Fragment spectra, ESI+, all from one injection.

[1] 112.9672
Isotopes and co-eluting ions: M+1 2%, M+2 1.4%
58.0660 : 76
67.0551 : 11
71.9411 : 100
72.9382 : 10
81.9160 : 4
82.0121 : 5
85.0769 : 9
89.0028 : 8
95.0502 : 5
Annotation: Unknown. Retention 8.4 min. Collision energy 30.

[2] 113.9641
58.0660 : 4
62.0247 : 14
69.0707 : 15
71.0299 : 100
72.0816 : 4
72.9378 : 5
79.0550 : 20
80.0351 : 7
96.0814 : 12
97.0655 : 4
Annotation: No confident match or formula. The spectrum may be mixed. Retention 8.4 min. Collision energy 30.

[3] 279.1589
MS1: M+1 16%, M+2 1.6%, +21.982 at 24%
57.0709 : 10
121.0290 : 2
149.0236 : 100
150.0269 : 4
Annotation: Tentatively Dibutyl phthalate, CCCCOC(=O)c1ccccc1C(=O)OCCCC or a related isomer (C16H22O4, [M+H]+). Class: Benzene and substituted derivatives. Estimated probability 0.68. Retention 8.4 min. Collision energy 30.
Peak formulas, by exact mass: 149.0236 C8H5O3+ loss of C8H18O; 57.0709 C4H9+
Chance of each structure for C16H22O4 [M+H]+: Dibutyl phthalate, CCCCOC(=O)c1ccccc1C(=O)OCCCC, p=0.68; Diisobutyl phthalate, CC(C)COC(=O)c1ccccc1C(=O)OCC(C)C, p=0.09; something else, p=0.23

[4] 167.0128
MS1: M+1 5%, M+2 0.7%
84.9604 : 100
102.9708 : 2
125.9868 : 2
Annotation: Reads as inorganic or metal-containing ion. Estimated probability 0.80. Retention 8.4 min. Collision energy 30.

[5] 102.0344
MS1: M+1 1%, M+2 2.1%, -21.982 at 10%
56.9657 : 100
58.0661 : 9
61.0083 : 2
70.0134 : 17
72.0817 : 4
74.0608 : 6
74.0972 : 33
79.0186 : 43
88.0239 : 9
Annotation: Unassigned. Retention 8.4 min. Collision energy 30.

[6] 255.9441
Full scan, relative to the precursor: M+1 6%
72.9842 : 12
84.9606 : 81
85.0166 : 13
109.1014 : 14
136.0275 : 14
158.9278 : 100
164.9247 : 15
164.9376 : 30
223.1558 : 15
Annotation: Reads as inorganic or metal-containing ion. Estimated probability 0.80. Retention 8.4 min. Collision energy 30.

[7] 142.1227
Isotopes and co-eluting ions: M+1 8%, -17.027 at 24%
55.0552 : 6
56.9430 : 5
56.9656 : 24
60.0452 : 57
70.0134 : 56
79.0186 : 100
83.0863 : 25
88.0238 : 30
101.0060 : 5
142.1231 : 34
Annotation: Composition C8H16NO+; not identified further. Much of the strong signal is not assigned to this ion. Retention 8.4 min. Collision energy 30.

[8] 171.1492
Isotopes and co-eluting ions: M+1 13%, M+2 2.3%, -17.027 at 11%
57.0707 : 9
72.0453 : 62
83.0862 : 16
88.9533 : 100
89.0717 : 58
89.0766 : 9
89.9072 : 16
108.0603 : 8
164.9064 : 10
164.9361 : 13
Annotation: [M+H]+ of C9H18N2O; best candidate, uncertain: 3-Cyclohexyl-1,1-dimethylurea, CN(C)C(=O)NC1CCCCC1. Much of the strong signal is not assigned to this ion. Retention 8.4 min. Collision energy 30.

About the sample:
Sample origin: Homo sapiens
MS platform: Thermo Q Exactive Orbitrap
Method: positive mode, reversed phase
Time: 24 h
Strain: 5637 bladder cancer cell line
Material: cultured cells
This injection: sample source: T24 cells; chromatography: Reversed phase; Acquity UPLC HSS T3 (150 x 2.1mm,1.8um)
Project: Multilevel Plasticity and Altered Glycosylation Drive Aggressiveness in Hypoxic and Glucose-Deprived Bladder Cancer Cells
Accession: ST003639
